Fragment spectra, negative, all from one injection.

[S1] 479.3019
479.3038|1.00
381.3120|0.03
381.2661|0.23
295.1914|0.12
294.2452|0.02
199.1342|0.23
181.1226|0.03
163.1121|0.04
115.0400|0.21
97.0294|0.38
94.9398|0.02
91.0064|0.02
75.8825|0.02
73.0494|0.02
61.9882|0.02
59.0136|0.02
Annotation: Tentative composition C27H43O7-. CE 27.5.
Peak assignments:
479.3038 C27H43O7- (precursor)
381.2661 C22H37O5- (loss of C5H6O2)
295.1914 C17H27O4- (loss of C10H16O3)
199.1342 C11H19O3-
181.1226 C11H17O2-
163.1121 C11H15O-
115.0400 C5H7O3-
97.0294 C5H5O2-
59.0136 C2H3O2-

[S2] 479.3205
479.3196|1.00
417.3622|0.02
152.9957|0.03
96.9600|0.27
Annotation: [M-H]- of C28H48O4S; a weak lead is CC(C)C(C)CCC(C)C1CCC2C3CC=C4CC(OS(=O)(=O)O)CCC4(C)C3CCC12C or something close to it. Class: Steroids and steroid derivatives. CE 27.5.
Peak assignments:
479.3196 C28H47O4S- (precursor)
96.9600 HO4S-
Chance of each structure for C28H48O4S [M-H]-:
CC(C)C(C)CCC(C)C1CCC2C3CC=C4CC(OS(=O)(=O)O)CCC4(C)C3CCC12C, p=0.12
other, p=0.88

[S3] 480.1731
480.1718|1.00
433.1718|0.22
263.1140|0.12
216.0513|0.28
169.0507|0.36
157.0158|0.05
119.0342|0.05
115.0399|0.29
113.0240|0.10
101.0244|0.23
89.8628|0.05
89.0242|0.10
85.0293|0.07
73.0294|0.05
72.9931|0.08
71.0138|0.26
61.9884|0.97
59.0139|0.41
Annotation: Candidate ion formulas, none certain: C19H30NO13-, score 0.86. If C19H30NO13-: peaks explained: 263.1140 C11H19O7-, 216.0513 C8H10NO6-, 169.0507 C8H9O4-, 119.0342 C4H7O4-, 115.0399 C5H7O3-, 113.0240 C5H5O3-, 101.0244 C4H5O3-, 89.0242 C3H5O3-, 85.0293 C4H5O2-, 73.0294 C3H5O2-, 72.9931 C2HO3-, 71.0138 C3H3O2-, 59.0139 C2H3O2-. CE 27.5.

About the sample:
Organism listed for the study: Coptis chinensis
Instrument: Q Exactive
Study: Reference metabolome of Coptis chinensis, several tissues, redundant spectra removed
